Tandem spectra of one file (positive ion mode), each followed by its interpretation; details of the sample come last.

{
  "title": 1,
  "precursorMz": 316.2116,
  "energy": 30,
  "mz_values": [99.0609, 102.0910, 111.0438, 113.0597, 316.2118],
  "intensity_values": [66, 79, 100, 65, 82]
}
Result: Best ion formula, uncertain: C16H30NO5+. This scan alone may not settle the call. The spectrum may be mixed. Observed at 5.6 min.
Fragment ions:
  102.0910 C5H12NO+
  111.0438 C6H7O2+
  113.0597 C6H9O2+
  316.2118 C16H30NO5+ (precursor)

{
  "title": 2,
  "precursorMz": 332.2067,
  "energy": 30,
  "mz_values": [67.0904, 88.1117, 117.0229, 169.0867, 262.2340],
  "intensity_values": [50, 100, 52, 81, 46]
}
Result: Best ion formula, uncertain: C16H30NO6+. This scan alone may not settle the call. Observed at 5.6 min.

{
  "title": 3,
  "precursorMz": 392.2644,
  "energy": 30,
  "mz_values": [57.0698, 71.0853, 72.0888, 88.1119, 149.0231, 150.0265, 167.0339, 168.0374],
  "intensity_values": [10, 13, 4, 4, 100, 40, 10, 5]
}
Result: Best ion formula, uncertain: C19H38NO7+. Another ion of the same compound would help confirm this. The spectrum may be mixed. Observed at 5.6 min.
Fragment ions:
  57.0698 C4H9+
  71.0853 C5H11+
  149.0231 C8H5O3+
  167.0339 C8H7O4+

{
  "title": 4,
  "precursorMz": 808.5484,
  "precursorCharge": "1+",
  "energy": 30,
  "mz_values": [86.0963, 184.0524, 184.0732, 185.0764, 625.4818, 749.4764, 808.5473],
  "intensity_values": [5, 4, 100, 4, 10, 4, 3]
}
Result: Best ion formula, uncertain: C45H79NO9P+. Observed at 5.6 min.
Fragment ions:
  86.0963 C5H12N+
  184.0732 C5H15NO4P+
  625.4818 C40H65O5+ loss of C5H14NO4P
  808.5473 C45H79NO9P+ (precursor)

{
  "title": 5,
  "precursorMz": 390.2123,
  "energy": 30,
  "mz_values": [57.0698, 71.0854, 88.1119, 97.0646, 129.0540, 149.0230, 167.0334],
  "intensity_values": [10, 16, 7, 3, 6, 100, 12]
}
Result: Best ion formula, uncertain: C18H32NO8+. This spectrum alone may not be enough to confirm it. The spectrum may be mixed. Observed at 5.6 min.
Fragment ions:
  57.0698 C4H9+
  71.0854 C5H11+
  129.0540 C6H9O3+
  149.0230 C8H5O3+
  167.0334 C8H7O4+

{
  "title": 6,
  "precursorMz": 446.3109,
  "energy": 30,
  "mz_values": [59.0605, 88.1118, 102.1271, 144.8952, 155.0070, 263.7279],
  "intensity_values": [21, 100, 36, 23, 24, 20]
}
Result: Fragments with one fitting formula: 102.1271 C6H16N+, 88.1118 C5H14N+, 59.0605 C2H7N2+. No confident formula. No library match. The spectrum may be mixed. Observed at 5.6 min.

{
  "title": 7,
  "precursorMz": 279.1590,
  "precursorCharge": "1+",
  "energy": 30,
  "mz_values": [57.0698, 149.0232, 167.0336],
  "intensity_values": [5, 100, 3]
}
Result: [M+H]+ of C16H22O4; best candidate, uncertain: MEHP, CCCCC(CC)COC(=O)c1ccccc1C(=O)O. Likely class: Benzene and substituted derivatives. Observed at 5.6 min.
Candidates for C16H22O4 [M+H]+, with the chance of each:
  MEHP, CCCCC(CC)COC(=O)c1ccccc1C(=O)O, p=0.66
  Octyl hydrogen phthalate, CCCCCCCCOC(=O)c1ccccc1C(=O)O, p=0.04
  not listed, p=0.30
Fragment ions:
  57.0698 C4H9+
  149.0232 C8H5O3+ loss of C8H18O

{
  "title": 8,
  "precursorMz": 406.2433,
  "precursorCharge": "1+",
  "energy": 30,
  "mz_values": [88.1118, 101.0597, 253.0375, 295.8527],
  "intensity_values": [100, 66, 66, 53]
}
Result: Best ion formula, uncertain: C19H36NO8+. Observed at 5.6 min.
Fragment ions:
  88.1118 C5H14N+
  101.0597 C5H9O2+

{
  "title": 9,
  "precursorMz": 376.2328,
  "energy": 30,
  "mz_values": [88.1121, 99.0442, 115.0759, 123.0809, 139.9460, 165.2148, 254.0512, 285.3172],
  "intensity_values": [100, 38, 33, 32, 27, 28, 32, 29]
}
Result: Ion formula C18H34NO7+; adduct and structure open. This scan alone may not settle the call. Observed at 5.6 min.
Fragment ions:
  88.1121 C5H14N+
  99.0442 C5H7O2+
  115.0759 C6H11O2+
  123.0809 C8H11O+

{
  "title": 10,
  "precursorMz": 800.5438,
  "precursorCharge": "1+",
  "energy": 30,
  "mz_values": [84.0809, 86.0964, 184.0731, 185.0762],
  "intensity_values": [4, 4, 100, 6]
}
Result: Likely formula C43H78NO10P ([M+H]+, ion C43H79NO10P+). Likely class: Glycerophospholipids. Observed at 5.6 min.
Fragment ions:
  86.0964 C5H12N+
  184.0731 C5H15NO4P+

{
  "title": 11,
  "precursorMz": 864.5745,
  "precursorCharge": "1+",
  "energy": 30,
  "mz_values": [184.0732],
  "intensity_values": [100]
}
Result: Tentatively CCCCCC=CCC(O)C=CC=CCC=CCCCC(=O)OC(COC(=O)CCCCCCCCCCc1oc(CCC)c(C)c1C)COP(=O)([O-])OCC[N+](C)(C)C or a related isomer (C48H82NO10P, [M+H]+). Likely class: Glycerophospholipids. Observed at 5.6 min.
Fragment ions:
  184.0732 C5H15NO4P+

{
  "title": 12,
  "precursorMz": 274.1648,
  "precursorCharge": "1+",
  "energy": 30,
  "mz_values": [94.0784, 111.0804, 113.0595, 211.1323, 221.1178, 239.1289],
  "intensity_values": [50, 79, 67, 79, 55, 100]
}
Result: Likely formula C13H20O5 ([M+NH4]+, ion C13H24NO5+). Observed at 5.6 min.
Fragment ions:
  111.0804 C7H11O+ loss of C6H13NO4
  113.0595 C6H9O2+ loss of C7H15NO3
  211.1323 C12H19O3+ loss of CH5NO2

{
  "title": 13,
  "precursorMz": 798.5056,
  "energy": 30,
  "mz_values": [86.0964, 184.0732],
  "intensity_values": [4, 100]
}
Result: Best ion formula, uncertain: C46H73NO8P+. The spectrum may be mixed. Observed at 5.6 min.
Fragment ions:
  184.0732 C5H15NO4P+

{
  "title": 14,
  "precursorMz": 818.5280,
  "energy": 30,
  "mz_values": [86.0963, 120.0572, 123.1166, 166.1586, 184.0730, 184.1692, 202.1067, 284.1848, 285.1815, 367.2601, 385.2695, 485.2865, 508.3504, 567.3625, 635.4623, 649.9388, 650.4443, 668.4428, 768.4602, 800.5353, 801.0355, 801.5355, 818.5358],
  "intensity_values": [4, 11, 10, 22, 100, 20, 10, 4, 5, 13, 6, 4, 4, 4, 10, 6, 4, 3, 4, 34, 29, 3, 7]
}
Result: Fragments with one fitting formula: 166.1586 C11H20N+, 123.1166 C9H15+. No confident formula. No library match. The spectrum may be mixed. Observed at 5.6 min.

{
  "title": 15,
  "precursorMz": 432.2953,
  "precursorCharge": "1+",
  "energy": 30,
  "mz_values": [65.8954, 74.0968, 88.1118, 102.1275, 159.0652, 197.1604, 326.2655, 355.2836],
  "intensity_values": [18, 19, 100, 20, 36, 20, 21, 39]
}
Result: Best ion formula, uncertain: C22H42NO7+. The spectrum may be mixed. Observed at 5.6 min.
Candidates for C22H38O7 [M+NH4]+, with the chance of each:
  Ascorbyl palmitate, CCCCCCCCCCCCCCCC(=O)OCC(O)C1OC(=O)C(O)=C1O, p=0.14
  not listed, p=0.86
Fragment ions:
  74.0968 C4H12N+
  88.1118 C5H14N+
  102.1275 C6H16N+
  159.0652 C7H11O4+
  355.2836 C21H39O4+ loss of CH3NO3

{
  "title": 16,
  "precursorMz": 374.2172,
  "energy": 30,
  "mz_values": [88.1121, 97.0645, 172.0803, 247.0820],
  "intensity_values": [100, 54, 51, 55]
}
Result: Best ion formula, uncertain: C18H32NO7+. This scan alone may not settle the call. The spectrum may be mixed. Observed at 5.6 min.
Fragment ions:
  88.1121 C5H14N+
  97.0645 C6H9O+

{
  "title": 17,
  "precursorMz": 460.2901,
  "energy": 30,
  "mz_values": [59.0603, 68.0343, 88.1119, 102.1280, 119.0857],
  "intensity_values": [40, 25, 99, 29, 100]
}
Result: Fragments with one fitting formula: 119.0857 C9H11+, 102.1280 C6H16N+, 88.1119 C5H14N+, 59.0603 C2H7N2+. No confident formula. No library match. The spectrum may be mixed. Observed at 5.6 min.

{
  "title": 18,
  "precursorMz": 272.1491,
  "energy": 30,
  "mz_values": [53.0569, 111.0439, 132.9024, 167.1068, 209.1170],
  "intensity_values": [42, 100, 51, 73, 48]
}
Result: Best ion formula, uncertain: C13H22NO5+. This scan alone may not settle the call. Observed at 5.6 min.
Fragment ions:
  111.0439 C6H7O2+ loss of C7H15NO3
  167.1068 C10H15O2+ loss of C3H7NO3
  209.1170 C12H17O3+ loss of CH5NO2

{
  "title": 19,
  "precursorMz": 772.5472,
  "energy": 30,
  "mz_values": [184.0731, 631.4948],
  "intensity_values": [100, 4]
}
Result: Likely the lipid PC 34:3;O (C42H78NO9P, [M+H]+). The spectrum may be mixed. Observed at 5.6 min.
Fragment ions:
  184.0731 C5H15NO4P+

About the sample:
Source: Caenorhabditis elegans
Instrument: Thermo Orbitrap ID-X Tribrid
This injection: medium: NGM plates with OP50, 51 mM NaCl; time: day 1 adult; method: positive mode lipidomics, C18; genotype: osm-8(dr170) ptr-23(dr180) double mutant; material: whole worms (day 1 adults); chromatography: Reversed phase; Thermo Accucore Vanquish C18+ UHPLC (100 x 2.1mm, 1.5um)
Data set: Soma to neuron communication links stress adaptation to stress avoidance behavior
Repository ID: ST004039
